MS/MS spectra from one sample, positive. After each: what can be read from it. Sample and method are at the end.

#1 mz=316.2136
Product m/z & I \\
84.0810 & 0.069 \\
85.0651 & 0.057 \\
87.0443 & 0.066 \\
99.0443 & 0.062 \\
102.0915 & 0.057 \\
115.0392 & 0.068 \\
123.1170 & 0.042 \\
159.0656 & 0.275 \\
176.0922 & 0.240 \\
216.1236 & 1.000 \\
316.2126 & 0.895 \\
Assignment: Tentatively COC(=O)CCC(=O)OCCN1C(C)(C)CC(O)CC1(C)C (C16H29NO5, [M+H]+). Elutes at 1.2 min.
Possible structures for C16H29NO5 [M+H]+ (probability): COC(=O)CCC(=O)OCCN1C(C)(C)CC(O)CC1(C)C 66%; C=C(CC(=O)OC)OOCCN1C(C)(C)CC(O)CC1(C)C 6%; COC(=O)CCC(=O)OCCN1C(C)(C)CCC(O)C1(C)C 3%; not listed 25%
Peaks: 84.0810 = C5H10N+; 85.0651 = C5H9O+; 87.0443 = C4H7O2+; 99.0443 = C5H7O2+; 102.0915 = C5H12NO+; 115.0392 = C5H7O3+; 123.1170 = C9H15+; 159.0656 = C7H11O4+; 176.0922 = C7H14NO4+; 216.1236 = C10H18NO4+; 316.2126 = precursor

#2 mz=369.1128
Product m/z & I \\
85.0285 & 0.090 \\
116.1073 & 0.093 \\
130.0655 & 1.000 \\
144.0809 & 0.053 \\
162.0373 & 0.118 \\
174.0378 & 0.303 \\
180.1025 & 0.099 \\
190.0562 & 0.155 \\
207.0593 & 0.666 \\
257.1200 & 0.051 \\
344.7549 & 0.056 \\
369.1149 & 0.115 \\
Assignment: Likely 3-Indolylmethyldesulfoglucosinolate, OCC1OC(SC(Cc2c[nH]c3ccccc23)=NO)C(O)C(O)C1O (C16H20N2O6S, [M+H]+). Elutes at 1.3 min.
Possible structures for C16H20N2O6S [M+H]+ (probability): 3-Indolylmethyldesulfoglucosinolate, OCC1OC(SC(Cc2c[nH]c3ccccc23)=NO)C(O)C(O)C1O 76%; not listed 24%
Peaks: 85.0285 = C4H5O2+; 116.1073 = C6H14NO+; 130.0655 = C9H8N+ indolylmethyl (quinolinium); 144.0809 = C10H10N+; 162.0373 = C9H8NS+; 174.0378 = C10H8NS+; 180.1025 = C10H14NO2+; 190.0562 = C10H10N2S+•; 207.0593 = C10H11N2OS+ (piece *SC(Cc1c[nH]c2ccccc12)=NO); 257.1200 = C13H21O3S+; 369.1149 = precursor

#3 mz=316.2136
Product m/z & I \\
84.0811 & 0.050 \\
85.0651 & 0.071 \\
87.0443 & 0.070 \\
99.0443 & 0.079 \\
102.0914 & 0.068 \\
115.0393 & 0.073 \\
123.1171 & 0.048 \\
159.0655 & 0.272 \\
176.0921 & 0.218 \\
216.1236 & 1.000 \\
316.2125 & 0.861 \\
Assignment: Tentatively COC(=O)CCC(=O)OCCN1C(C)(C)CC(O)CC1(C)C (C16H29NO5, [M+H]+). Elutes at 1.3 min.
Possible structures for C16H29NO5 [M+H]+ (probability): COC(=O)CCC(=O)OCCN1C(C)(C)CC(O)CC1(C)C 66%; C=C(CC(=O)OC)OOCCN1C(C)(C)CC(O)CC1(C)C 6%; COC(=O)CCC(=O)OCCN1C(C)(C)CCC(O)C1(C)C 3%; not listed 25%
Peaks: 84.0811 = C5H10N+; 85.0651 = C5H9O+; 87.0443 = C4H7O2+; 99.0443 = C5H7O2+; 102.0914 = C5H12NO+; 115.0393 = C5H7O3+; 123.1171 = C9H15+; 159.0655 = C7H11O4+; 176.0921 = C7H14NO4+; 216.1236 = C10H18NO4+; 316.2125 = precursor

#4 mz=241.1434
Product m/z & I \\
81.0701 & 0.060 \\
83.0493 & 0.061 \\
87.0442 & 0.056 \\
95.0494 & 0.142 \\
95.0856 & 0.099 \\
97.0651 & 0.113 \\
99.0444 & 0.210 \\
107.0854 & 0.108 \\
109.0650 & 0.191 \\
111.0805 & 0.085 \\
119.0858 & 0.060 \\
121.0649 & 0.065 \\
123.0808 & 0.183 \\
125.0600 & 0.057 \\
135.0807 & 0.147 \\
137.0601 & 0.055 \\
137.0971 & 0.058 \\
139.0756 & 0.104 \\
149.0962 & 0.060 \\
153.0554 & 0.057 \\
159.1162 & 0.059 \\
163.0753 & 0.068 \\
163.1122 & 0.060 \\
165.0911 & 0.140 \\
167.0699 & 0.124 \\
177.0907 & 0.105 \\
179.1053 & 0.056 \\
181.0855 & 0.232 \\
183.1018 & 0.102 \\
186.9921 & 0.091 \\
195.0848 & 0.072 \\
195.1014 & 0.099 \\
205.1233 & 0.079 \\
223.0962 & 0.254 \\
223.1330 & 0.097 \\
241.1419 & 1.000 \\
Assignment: Losses from the precursor: H2O to 223.1330, 2 H2O to 205.1233, C2H6O to 195.1014, C6H10O4 to 95.0856. Fragments with one fitting formula: 163.1122 C11H15O+, 153.0554 C8H9O3+, 149.0962 C10H13O+, 137.0971 C9H13O+, 135.0807 C9H11O+, 125.0600 C7H9O2+, 123.0808 C8H11O+, 121.0649 C8H9O+, 119.0858 C9H11+, 111.0805 C7H11O+, 109.0650 C7H9O+, 107.0854 C8H11+, 99.0444 C5H7O2+, 97.0651 C6H9O+, 95.0856 C7H11+, 95.0494 C6H7O+, 87.0442 C4H7O2+, 83.0493 C5H7O+, 81.0701 C6H9+. No confident formula. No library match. Elutes at 1.4 min.

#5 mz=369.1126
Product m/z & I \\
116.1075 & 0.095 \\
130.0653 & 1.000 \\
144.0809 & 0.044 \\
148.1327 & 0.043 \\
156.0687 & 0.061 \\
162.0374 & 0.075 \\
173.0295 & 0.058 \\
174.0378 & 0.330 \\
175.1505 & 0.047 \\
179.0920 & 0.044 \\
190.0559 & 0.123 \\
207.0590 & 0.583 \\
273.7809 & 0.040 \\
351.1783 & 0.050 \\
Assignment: Likely 3-Indolylmethyldesulfoglucosinolate, OCC1OC(SC(Cc2c[nH]c3ccccc23)=NO)C(O)C(O)C1O (C16H20N2O6S, [M+H]+). Elutes at 1.4 min.
Possible structures for C16H20N2O6S [M+H]+ (probability): 3-Indolylmethyldesulfoglucosinolate, OCC1OC(SC(Cc2c[nH]c3ccccc23)=NO)C(O)C(O)C1O 76%; not listed 24%
Peaks: 116.1075 = C6H14NO+; 130.0653 = C9H8N+ indolylmethyl (quinolinium); 144.0809 = C10H10N+; 162.0374 = C9H8NS+; 174.0378 = C10H8NS+; 179.0920 = C7H15O5+; 190.0559 = C10H10N2S+•; 207.0590 = C10H11N2OS+ (piece *SC(Cc1c[nH]c2ccccc12)=NO)

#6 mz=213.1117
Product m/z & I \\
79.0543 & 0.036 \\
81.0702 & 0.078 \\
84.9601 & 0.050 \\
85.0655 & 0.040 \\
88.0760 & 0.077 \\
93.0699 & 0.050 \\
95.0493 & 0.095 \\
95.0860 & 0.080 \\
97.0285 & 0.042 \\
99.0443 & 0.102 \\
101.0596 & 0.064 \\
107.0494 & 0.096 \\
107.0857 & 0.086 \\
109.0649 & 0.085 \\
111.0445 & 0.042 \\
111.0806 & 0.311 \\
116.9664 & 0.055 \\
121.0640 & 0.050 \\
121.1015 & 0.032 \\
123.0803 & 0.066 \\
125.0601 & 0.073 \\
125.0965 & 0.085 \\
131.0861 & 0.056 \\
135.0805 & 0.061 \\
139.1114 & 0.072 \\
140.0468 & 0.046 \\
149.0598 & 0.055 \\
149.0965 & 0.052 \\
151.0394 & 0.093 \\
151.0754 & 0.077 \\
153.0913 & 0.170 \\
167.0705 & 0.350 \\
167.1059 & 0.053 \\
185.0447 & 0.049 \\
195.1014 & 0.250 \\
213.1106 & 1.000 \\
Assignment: Losses from the precursor: H2O to 195.1014, C2H6O to 167.0705, C2H4O2 to 153.0913, C5H8O4 to 81.0702. Fragments with one fitting formula: 149.0965 C10H13O+, 135.0805 C9H11O+, 125.0965 C8H13O+, 125.0601 C7H9O2+, 121.1015 C9H13+, 111.0806 C7H11O+, 111.0445 C6H7O2+, 109.0649 C7H9O+, 107.0857 C8H11+, 107.0494 C7H7O+, 99.0443 C5H7O2+, 97.0285 C5H5O2+, 95.0860 C7H11+, 95.0493 C6H7O+, 93.0699 C7H9+, 88.0760 C4H10NO+, 85.0655 C5H9O+, 81.0702 C6H9+, 79.0543 C6H7+. No confident formula. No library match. Elutes at 1.4 min.

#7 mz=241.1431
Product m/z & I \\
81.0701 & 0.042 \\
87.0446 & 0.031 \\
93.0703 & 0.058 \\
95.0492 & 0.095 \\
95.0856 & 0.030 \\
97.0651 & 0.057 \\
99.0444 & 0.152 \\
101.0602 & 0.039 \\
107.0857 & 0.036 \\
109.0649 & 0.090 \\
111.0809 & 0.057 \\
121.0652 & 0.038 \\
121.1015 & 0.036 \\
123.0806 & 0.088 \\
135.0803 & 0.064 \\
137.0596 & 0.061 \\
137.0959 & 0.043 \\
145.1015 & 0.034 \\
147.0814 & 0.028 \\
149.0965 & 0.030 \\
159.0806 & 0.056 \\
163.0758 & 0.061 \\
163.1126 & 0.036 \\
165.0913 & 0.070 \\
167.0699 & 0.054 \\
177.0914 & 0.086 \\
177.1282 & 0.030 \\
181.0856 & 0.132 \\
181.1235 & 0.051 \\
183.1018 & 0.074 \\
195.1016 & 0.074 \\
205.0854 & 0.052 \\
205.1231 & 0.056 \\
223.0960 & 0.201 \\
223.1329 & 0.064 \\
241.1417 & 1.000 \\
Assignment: Losses from the precursor: H2O to 223.1329, 2 H2O to 205.1231, C2H6O to 195.1016, C6H10O4 to 95.0856. Fragments with one fitting formula: 163.1126 C11H15O+, 149.0965 C10H13O+, 123.0806 C8H11O+, 121.1015 C9H13+, 121.0652 C8H9O+, 111.0809 C7H11O+, 109.0649 C7H9O+, 107.0857 C8H11+, 101.0602 C5H9O2+, 99.0444 C5H7O2+, 97.0651 C6H9O+, 95.0856 C7H11+, 95.0492 C6H7O+, 93.0703 C7H9+, 87.0446 C4H7O2+, 81.0701 C6H9+. No confident formula. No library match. Elutes at 1.5 min.

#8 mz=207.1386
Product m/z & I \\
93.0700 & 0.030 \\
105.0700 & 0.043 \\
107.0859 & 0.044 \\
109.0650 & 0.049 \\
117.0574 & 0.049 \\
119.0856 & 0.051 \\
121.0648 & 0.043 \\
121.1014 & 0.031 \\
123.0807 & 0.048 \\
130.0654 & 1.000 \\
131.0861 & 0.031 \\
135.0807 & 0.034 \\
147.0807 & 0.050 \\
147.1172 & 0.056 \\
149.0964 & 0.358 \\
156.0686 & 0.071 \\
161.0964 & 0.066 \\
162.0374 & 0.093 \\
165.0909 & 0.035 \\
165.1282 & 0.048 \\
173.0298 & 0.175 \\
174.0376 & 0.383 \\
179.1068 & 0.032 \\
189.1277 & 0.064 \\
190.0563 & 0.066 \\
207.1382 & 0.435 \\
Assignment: Ion C13H19O2+, likely [M+H]+ of C13H18O2; structure open. Some main peaks are unassigned, so the spectrum may be mixed. Elutes at 1.5 min.

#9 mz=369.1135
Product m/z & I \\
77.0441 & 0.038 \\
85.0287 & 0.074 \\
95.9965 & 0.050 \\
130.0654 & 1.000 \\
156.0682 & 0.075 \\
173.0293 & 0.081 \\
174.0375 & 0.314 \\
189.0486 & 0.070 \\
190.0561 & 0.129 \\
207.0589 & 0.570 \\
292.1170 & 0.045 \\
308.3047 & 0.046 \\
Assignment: Likely 3-Indolylmethyldesulfoglucosinolate, OCC1OC(SC(Cc2c[nH]c3ccccc23)=NO)C(O)C(O)C1O (C16H20N2O6S, [M+H]+). Elutes at 1.5 min.
Possible structures for C16H20N2O6S [M+H]+ (probability): 3-Indolylmethyldesulfoglucosinolate, OCC1OC(SC(Cc2c[nH]c3ccccc23)=NO)C(O)C(O)C1O 77%; not listed 23%
Peaks: 85.0287 = C4H5O2+; 130.0654 = C9H8N+ indolylmethyl (quinolinium); 174.0375 = C10H8NS+; 189.0486 = C10H9N2S+; 190.0561 = C10H10N2S+•; 207.0589 = C10H11N2OS+ (piece *SC(Cc1c[nH]c2ccccc12)=NO)

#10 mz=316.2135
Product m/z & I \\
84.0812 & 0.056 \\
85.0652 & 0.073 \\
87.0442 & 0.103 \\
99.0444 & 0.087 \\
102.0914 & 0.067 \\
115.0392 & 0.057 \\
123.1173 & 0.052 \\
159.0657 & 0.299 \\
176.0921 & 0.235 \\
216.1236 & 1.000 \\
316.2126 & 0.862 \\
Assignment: Tentatively COC(=O)CCC(=O)OCCN1C(C)(C)CC(O)CC1(C)C (C16H29NO5, [M+H]+). Elutes at 1.5 min.
Possible structures for C16H29NO5 [M+H]+ (probability): COC(=O)CCC(=O)OCCN1C(C)(C)CC(O)CC1(C)C 66%; C=C(CC(=O)OC)OOCCN1C(C)(C)CC(O)CC1(C)C 6%; COC(=O)CCC(=O)OCCN1C(C)(C)CCC(O)C1(C)C 3%; not listed 25%
Peaks: 84.0812 = C5H10N+; 85.0652 = C5H9O+; 87.0442 = C4H7O2+; 99.0444 = C5H7O2+; 102.0914 = C5H12NO+; 115.0392 = C5H7O3+; 123.1173 = C9H15+; 159.0657 = C7H11O4+; 176.0921 = C7H14NO4+; 216.1236 = C10H18NO4+; 316.2126 = precursor

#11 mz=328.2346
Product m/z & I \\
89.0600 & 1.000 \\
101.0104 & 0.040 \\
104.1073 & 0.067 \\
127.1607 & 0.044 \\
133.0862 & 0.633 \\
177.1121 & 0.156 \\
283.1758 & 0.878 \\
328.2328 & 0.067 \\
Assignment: Tentatively CCOCCOCCOCCOCCOCCOCCO (C14H30O7, [M+NH4]+). Class: Organooxygen compounds. Elutes at 1.5 min.
Possible structures for C14H30O7 [M+NH4]+ (probability): CCOCCOCCOCCOCCOCCOCCO 63%; not listed 37%
Peaks: 89.0600 = C4H9O2+; 133.0862 = C6H13O3+; 177.1121 = C8H17O4+; 283.1758 = C12H27O7+ (C2H7N lost); 328.2328 = precursor

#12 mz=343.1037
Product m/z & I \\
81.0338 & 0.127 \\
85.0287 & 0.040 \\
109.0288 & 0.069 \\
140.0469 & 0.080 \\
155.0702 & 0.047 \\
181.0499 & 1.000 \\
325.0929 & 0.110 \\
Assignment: Tentatively COc1cc(C(=O)OCC2OC(O)C(O)C(O)C2O)cc(OC)c1O or a related isomer (C15H20O10, [M+H-H2O]+). Elutes at 1.5 min.
Possible structures for C15H20O10 [M+H-H2O]+ (probability): COc1cc(C(=O)OCC2OC(O)C(O)C(O)C2O)cc(OC)c1O 59%; Benzoic acid + 1O, 2MeO, O-Hex, COc1cc(C(=O)OC2OC(CO)C(O)C(O)C2O)cc(OC)c1O 5%; not listed 36%
Peaks: 81.0338 = C5H5O+; 109.0288 = C6H5O2+; 155.0702 = C8H11O3+; 181.0499 = C9H9O4+; 325.0929 = C15H17O8+ (H2O lost)

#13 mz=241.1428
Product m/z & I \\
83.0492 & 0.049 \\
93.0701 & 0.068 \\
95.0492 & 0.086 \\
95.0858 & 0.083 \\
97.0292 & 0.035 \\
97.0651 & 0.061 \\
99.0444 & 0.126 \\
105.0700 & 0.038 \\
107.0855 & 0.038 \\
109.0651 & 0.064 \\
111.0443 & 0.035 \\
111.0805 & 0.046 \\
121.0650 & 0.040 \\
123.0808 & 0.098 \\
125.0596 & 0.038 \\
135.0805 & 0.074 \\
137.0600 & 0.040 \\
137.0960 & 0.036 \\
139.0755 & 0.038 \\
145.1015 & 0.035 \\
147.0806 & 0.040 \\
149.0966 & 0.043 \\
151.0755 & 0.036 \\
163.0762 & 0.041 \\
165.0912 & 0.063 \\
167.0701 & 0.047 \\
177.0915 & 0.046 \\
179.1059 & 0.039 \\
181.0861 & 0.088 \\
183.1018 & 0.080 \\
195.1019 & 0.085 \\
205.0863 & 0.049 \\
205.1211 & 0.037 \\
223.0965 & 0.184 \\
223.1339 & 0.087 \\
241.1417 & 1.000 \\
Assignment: Losses from the precursor: 2 H2O to 205.1211, C2H6O to 195.1019, C6H10O4 to 95.0858. Fragments with one fitting formula: 149.0966 C10H13O+, 123.0808 C8H11O+, 121.0650 C8H9O+, 111.0805 C7H11O+, 111.0443 C6H7O2+, 109.0651 C7H9O+, 107.0855 C8H11+, 105.0700 C8H9+, 99.0444 C5H7O2+, 97.0651 C6H9O+, 97.0292 C5H5O2+, 95.0858 C7H11+, 95.0492 C6H7O+, 93.0701 C7H9+, 83.0492 C5H7O+. No confident formula. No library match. Elutes at 1.5 min.

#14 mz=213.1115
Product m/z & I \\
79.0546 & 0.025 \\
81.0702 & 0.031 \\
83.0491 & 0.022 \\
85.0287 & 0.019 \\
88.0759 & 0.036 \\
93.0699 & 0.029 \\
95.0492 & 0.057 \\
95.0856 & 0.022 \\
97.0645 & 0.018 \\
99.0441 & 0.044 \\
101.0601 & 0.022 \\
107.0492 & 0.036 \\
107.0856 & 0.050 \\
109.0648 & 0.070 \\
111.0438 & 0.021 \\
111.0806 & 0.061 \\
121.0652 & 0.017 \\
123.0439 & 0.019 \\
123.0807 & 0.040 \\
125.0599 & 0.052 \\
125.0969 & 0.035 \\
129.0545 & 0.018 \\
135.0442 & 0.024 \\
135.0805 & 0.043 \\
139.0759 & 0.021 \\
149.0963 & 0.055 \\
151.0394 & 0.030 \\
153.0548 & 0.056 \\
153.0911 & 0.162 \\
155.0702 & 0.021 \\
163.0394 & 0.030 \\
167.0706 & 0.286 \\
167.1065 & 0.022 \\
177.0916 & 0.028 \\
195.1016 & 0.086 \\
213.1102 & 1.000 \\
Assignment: Losses from the precursor: H2O to 195.1016, C2H6O to 167.0706, C2H4O2 to 153.0911, CH2O2 + H2O to 149.0963. Fragments with one fitting formula: 153.0548 C8H9O3+, 149.0963 C10H13O+, 135.0805 C9H11O+, 125.0969 C8H13O+, 125.0599 C7H9O2+, 123.0807 C8H11O+, 121.0652 C8H9O+, 111.0806 C7H11O+, 109.0648 C7H9O+, 107.0856 C8H11+, 107.0492 C7H7O+, 101.0601 C5H9O2+, 99.0441 C5H7O2+, 95.0856 C7H11+, 95.0492 C6H7O+, 93.0699 C7H9+, 88.0759 C4H10NO+, 85.0287 C4H5O2+, 83.0491 C5H7O+, 81.0702 C6H9+, 79.0546 C6H7+. No confident formula. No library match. Elutes at 1.6 min.

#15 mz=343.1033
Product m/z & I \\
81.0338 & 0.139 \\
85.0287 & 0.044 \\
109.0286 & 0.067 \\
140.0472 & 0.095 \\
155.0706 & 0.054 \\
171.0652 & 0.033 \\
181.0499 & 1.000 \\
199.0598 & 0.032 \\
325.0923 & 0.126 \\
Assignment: Tentatively COc1cc(C(=O)OCC2OC(O)C(O)C(O)C2O)cc(OC)c1O or a related isomer (C15H20O10, [M+H-H2O]+). Elutes at 1.6 min.
Possible structures for C15H20O10 [M+H-H2O]+ (probability): COc1cc(C(=O)OCC2OC(O)C(O)C(O)C2O)cc(OC)c1O 59%; Benzoic acid + 1O, 2MeO, O-Hex, COc1cc(C(=O)OC2OC(CO)C(O)C(O)C2O)cc(OC)c1O 5%; not listed 36%
Peaks: 81.0338 = C5H5O+; 85.0287 = C4H5O2+; 109.0286 = C6H5O2+; 155.0706 = C8H11O3+; 181.0499 = C9H9O4+; 325.0923 = C15H17O8+ (H2O lost)

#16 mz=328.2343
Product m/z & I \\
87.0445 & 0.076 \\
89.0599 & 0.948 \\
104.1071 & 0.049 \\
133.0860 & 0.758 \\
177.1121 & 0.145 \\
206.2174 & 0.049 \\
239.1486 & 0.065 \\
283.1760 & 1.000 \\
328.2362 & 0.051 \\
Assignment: Tentatively CCOCCOCCOCCOCCOCCOCCO (C14H30O7, [M+NH4]+). Elutes at 1.6 min.
Possible structures for C14H30O7 [M+NH4]+ (probability): CCOCCOCCOCCOCCOCCOCCO 63%; not listed 37%
Peaks: 87.0445 = C4H7O2+; 89.0599 = C4H9O2+; 133.0860 = C6H13O3+; 177.1121 = C8H17O4+; 239.1486 = C10H23O6+ (C4H11NO lost); 283.1760 = C12H27O7+ (C2H7N lost); 328.2362 = precursor

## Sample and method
Source given for the study: Homo sapiens
Acquired on: Q Exactive
This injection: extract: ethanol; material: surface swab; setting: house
Data set: Homechem LCMS data
